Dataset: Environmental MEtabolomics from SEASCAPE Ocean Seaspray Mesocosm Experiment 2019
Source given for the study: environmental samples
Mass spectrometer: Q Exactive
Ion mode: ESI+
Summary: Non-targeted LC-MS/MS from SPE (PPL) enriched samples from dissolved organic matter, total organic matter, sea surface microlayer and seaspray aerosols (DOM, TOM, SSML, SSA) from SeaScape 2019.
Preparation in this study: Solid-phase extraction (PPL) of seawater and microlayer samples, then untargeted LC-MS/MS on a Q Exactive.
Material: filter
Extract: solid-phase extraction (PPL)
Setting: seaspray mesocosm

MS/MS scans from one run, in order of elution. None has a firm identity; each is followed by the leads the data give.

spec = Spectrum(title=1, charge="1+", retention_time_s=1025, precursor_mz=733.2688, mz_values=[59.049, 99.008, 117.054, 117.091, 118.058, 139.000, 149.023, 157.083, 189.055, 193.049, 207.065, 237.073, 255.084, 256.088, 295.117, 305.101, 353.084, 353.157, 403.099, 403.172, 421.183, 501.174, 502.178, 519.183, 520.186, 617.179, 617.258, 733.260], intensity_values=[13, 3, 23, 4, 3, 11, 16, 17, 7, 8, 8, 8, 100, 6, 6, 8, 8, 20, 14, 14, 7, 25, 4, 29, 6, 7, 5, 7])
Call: Ion C34H46NaO16+, likely [M+Na]+ of C34H46O16; structure open. Likely class: Carboxylic acids and derivatives. (p = 0.82).
Peak assignments: 59.049 C3H7O+; 117.054 C5H9O3+; 139.000 C4H4NaO4+; 149.023 C8H5O3+; 157.083 C6H14NaO3+; 189.055 C11H9O3+; 193.049 C10H9O4+; 207.065 C11H11O4+; 237.073 C10H14NaO5+; 255.084 C10H16NaO6+; 295.117 C15H19O6+; 305.101 C16H17O6+; 353.084 C14H18NaO9+; 353.157 C16H26NaO7+; 403.099 C18H20NaO9+; 403.172 C20H28NaO7+; 421.183 C20H30NaO8+; 519.183 C24H32NaO11+; 733.260 C34H46NaO16+ (precursor)

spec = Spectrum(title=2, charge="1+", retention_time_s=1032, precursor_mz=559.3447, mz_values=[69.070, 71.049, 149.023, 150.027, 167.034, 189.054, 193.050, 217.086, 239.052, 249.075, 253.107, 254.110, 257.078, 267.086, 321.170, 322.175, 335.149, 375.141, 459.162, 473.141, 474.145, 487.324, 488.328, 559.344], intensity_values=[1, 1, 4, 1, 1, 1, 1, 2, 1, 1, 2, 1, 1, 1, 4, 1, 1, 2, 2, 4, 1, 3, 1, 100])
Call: Fragments with one fitting formula: 71.049 C4H7O+, 69.070 C5H9+. No confident formula. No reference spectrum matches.

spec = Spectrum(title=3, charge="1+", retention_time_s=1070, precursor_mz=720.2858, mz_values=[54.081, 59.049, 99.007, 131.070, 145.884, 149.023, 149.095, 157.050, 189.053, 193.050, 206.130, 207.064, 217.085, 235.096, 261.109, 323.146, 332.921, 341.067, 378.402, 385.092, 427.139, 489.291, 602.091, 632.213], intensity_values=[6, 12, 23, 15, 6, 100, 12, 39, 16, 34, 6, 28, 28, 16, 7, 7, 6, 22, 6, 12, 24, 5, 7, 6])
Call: Fragments with one fitting formula: 157.050 C7H9O4+, 131.070 C6H11O3+, 99.007 C4H3O3+, 59.049 C3H7O+. No confident formula. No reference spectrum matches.

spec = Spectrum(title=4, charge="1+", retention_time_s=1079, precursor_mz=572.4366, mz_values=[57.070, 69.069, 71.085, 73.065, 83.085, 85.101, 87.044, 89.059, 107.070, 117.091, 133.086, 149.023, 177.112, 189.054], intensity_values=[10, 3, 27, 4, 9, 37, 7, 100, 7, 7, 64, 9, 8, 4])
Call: Tentatively CCCCCCCCCCOCCOCCOCCOCCOCCOCCOCCOCCOCCO or a related isomer (C28H58O10, [M+NH4]+). (p = 0.53).
Candidates for C28H58O10 [M+NH4]+, with the chance of each: CCCCCCCCCCOCCOCCOCCOCCOCCOCCOCCOCCOCCO, p=0.44; CC(C)CCCCCCCOCCOCCOCCOCCOCCOCCOCCOCCOCCO, p=0.04; not listed, p=0.52
Peak assignments: 57.070 C4H9+; 71.085 C5H11+; 73.065 C4H9O+; 83.085 C6H11+; 85.101 C6H13+; 87.044 C4H7O2+; 89.059 C4H9O2+; 107.070 C4H11O3+; 117.091 C6H13O2+; 133.086 C6H13O3+; 149.023 C8H5O3+; 177.112 C8H17O4+

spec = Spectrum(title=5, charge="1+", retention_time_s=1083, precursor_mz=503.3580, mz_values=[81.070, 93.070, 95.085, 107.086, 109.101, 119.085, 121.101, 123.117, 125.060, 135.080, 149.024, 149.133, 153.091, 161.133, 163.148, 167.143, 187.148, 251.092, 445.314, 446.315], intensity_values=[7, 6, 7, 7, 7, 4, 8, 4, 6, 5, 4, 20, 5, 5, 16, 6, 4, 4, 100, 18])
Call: Fragments with one fitting formula: 167.143 C11H19O+, 163.148 C12H19+, 149.133 C11H17+, 125.060 C7H9O2+, 121.101 C9H13+, 109.101 C8H13+, 107.086 C8H11+, 95.085 C7H11+, 93.070 C7H9+, 81.070 C6H9+. No confident formula. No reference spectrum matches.

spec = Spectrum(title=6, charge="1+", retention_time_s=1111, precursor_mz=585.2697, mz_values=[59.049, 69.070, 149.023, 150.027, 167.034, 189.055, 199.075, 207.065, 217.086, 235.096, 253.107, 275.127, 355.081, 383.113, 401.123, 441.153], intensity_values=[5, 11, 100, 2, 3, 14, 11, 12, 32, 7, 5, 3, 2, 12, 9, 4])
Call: Formula candidates: C32H41O10+ 0.88. If C32H41O10+: fragments: 401.123 C21H21O8+, 383.113 C21H19O7+, 253.107 C13H17O5+, 235.096 C13H15O4+, 217.086 C13H13O3+, 207.065 C11H11O4+, 199.075 C13H11O2+, 189.055 C11H9O3+, 149.023 C8H5O3+, 69.070 C5H9+, 59.049 C3H7O+. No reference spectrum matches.

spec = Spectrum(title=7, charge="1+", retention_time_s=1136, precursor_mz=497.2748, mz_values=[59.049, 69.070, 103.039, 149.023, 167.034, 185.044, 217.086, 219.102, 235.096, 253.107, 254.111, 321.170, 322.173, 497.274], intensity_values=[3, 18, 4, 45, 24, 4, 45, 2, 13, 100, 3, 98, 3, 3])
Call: Tentative composition C26H41O9+. Another ion of the same compound would help confirm this. (p = 0.72).
Peak assignments: 69.070 C5H9+; 103.039 C4H7O3+; 149.023 C8H5O3+; 167.034 C8H7O4+; 217.086 C13H13O3+; 235.096 C13H15O4+; 253.107 C13H17O5+; 321.170 C18H25O5+ (loss of C8H16O4); 497.274 C26H41O9+ (precursor)

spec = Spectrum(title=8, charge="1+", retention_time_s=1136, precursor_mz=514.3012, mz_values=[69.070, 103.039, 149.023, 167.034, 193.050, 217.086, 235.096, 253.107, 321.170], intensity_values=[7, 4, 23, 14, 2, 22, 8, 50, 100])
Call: Ion C26H44NO9+, likely [M+NH4]+ of C26H40O9; structure open. (p = 0.73).
Peak assignments: 69.070 C5H9+; 149.023 C8H5O3+; 167.034 C8H7O4+; 217.086 C13H13O3+; 235.096 C13H15O4+; 253.107 C13H17O5+; 321.170 C18H25O5+ (loss of C8H19NO4)

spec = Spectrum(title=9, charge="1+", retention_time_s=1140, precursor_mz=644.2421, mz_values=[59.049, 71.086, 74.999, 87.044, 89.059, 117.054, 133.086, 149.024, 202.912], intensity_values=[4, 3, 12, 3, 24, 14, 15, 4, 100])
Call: Fragments with one fitting formula: 133.086 C6H13O3+, 117.054 C5H9O3+, 89.059 C4H9O2+. No confident formula. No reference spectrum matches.

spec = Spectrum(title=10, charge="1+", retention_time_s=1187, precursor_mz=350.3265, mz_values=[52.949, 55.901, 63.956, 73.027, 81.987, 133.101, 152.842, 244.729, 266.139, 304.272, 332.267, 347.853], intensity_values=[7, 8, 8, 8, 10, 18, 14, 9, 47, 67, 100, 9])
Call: Tentative composition C19H44NO4+. This scan alone may not settle the call.

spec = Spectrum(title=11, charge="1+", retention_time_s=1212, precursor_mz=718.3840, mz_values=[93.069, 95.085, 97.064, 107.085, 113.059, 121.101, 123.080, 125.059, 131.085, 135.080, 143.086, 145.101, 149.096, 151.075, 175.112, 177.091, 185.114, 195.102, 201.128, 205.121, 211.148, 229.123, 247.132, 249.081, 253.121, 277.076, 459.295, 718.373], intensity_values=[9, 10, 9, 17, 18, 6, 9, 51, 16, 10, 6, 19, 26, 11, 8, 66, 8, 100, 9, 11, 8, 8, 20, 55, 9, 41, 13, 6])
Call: Fragments with one fitting formula: 149.096 C10H13O+, 145.101 C11H13+, 143.086 C11H11+, 135.080 C9H11O+, 131.085 C10H11+, 125.059 C7H9O2+, 123.080 C8H11O+, 121.101 C9H13+, 113.059 C6H9O2+, 107.085 C8H11+, 97.064 C6H9O+, 95.085 C7H11+, 93.069 C7H9+. No confident formula. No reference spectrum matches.

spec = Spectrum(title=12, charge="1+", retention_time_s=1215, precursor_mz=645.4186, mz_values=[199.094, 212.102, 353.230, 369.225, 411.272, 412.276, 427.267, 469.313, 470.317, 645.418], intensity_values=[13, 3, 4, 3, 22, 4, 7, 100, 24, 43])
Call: No confident formula. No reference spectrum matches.

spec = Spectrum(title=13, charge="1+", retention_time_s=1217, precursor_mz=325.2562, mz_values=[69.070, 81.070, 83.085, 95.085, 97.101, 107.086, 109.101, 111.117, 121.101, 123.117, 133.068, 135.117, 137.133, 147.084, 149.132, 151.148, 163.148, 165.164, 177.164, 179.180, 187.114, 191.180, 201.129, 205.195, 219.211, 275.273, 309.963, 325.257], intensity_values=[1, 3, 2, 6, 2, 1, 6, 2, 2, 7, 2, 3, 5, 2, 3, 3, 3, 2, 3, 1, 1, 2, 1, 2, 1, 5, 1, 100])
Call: Tentative composition C20H37OS+. (p = 0.53).
Peak assignments: 69.070 C5H9+; 81.070 C6H9+; 83.085 C6H11+; 95.085 C7H11+; 97.101 C7H13+; 107.086 C8H11+; 109.101 C8H13+; 111.117 C8H15+; 121.101 C9H13+; 123.117 C9H15+; 133.068 C6H13OS+ (loss of C14H24); 135.117 C10H15+ (loss of C10H22OS); 137.133 C10H17+ (loss of C10H20OS); 147.084 C7H15OS+ (loss of C13H22); 149.132 C11H17+ (loss of C9H20OS); 151.148 C11H19+ (loss of C9H18OS); 163.148 C12H19+ (loss of C8H18OS); 165.164 C12H21+ (loss of C8H16OS); 177.164 C13H21+ (loss of C7H16OS); 179.180 C13H23+ (loss of C7H14OS); 187.114 C10H19OS+ (loss of C10H18); 191.180 C14H23+ (loss of C6H14OS); 205.195 C15H25+ (loss of C5H12OS); 219.211 C16H27+ (loss of C4H10OS); 275.273 C20H35+ (loss of H2OS); 325.257 C20H37OS+ (precursor)

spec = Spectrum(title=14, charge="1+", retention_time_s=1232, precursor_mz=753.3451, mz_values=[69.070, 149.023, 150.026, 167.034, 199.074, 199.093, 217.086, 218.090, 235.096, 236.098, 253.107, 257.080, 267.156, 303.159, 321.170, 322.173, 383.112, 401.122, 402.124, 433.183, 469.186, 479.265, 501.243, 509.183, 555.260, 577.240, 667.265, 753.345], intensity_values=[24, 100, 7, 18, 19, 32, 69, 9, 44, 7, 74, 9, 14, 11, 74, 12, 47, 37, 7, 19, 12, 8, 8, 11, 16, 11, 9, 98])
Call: Fragments with one fitting formula: 69.070 C5H9+. No confident formula. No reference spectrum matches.

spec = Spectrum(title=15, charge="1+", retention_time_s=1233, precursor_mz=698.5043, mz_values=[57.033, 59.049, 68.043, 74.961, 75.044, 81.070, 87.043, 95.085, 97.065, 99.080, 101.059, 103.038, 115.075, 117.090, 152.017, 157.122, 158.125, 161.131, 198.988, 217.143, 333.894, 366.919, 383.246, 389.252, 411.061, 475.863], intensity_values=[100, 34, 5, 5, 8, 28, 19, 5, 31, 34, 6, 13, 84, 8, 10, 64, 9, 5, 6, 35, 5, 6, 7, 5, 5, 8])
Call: Tentative composition C35H72NO12+. (p = 0.60).
Peak assignments: 57.033 C3H5O+; 59.049 C3H7O+; 75.044 C3H7O2+; 81.070 C6H9+; 87.043 C4H7O2+; 95.085 C7H11+; 97.065 C6H9O+; 99.080 C6H11O+; 101.059 C5H9O2+; 103.038 C4H7O3+; 115.075 C6H11O2+; 117.090 C6H13O2+; 157.122 C9H17O2+; 217.143 C11H21O4+

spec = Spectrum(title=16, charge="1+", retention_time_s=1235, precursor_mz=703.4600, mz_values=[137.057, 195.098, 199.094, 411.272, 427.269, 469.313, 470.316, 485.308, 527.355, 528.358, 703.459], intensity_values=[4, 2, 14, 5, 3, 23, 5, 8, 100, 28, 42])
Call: No confident formula. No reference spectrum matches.

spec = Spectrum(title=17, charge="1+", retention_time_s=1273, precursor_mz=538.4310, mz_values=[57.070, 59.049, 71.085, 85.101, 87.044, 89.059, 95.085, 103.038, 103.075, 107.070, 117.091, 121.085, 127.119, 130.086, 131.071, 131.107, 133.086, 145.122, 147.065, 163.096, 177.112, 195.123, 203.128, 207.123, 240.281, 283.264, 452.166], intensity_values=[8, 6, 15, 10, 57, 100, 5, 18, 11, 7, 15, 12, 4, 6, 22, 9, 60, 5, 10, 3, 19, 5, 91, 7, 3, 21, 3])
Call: Tentative composition C28H60NO8+. This spectrum alone may not be enough to confirm it. (p = 0.68).
Candidates for C28H56O8 [M+NH4]+, with the chance of each: CCCCCCCCCCCCCCCC(=O)OCCOCCOCCOCCOCCOCCO, p=0.39; not listed, p=0.61
Peak assignments: 57.070 C4H9+; 59.049 C3H7O+; 71.085 C5H11+; 85.101 C6H13+; 87.044 C4H7O2+; 95.085 C7H11+; 103.038 C4H7O3+; 103.075 C5H11O2+; 107.070 C4H11O3+; 117.091 C6H13O2+; 121.085 C5H13O3+; 131.071 C6H11O3+; 131.107 C7H15O2+; 145.122 C8H17O2+; 147.065 C6H11O4+; 195.123 C8H19O5+; 203.128 C10H19O4+; 207.123 C9H19O5+; 283.264 C18H35O2+

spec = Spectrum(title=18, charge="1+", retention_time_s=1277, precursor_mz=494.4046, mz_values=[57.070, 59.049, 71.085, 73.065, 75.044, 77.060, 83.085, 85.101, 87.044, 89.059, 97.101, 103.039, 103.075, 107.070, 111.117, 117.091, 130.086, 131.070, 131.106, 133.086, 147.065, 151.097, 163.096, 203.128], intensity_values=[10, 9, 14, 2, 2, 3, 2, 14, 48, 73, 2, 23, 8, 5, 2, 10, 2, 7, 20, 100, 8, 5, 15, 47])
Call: Formula candidates: C26H56NO7+ 0.78. If right, neutral C26H52O7, [M+NH4]+. If C26H56NO7+: fragment formulas: 203.128 C10H19O4+, 163.096 C7H15O4+, 151.097 C6H15O4+, 147.065 C6H11O4+, 131.106 C7H15O2+, 131.070 C6H11O3+, 117.091 C6H13O2+, 107.070 C4H11O3+, 103.075 C5H11O2+, 103.039 C4H7O3+, 87.044 C4H7O2+, 85.101 C6H13+, 71.085 C5H11+, 59.049 C3H7O+, 57.070 C4H9+. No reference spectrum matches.

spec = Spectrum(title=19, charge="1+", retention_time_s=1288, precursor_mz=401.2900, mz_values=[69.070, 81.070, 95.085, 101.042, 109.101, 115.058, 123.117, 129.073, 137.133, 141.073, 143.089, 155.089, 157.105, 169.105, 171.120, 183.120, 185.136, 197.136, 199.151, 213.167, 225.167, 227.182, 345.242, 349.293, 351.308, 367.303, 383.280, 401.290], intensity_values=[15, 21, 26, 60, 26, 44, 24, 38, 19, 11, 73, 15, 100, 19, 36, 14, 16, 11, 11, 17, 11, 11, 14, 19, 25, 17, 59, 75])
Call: Mass differences fit H2O to 383.280, H2S to 367.303. Fragments with one fitting formula: 137.133 C10H17+, 123.117 C9H15+, 109.101 C8H13+, 95.085 C7H11+, 81.070 C6H9+, 69.070 C5H9+. No confident formula. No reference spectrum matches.
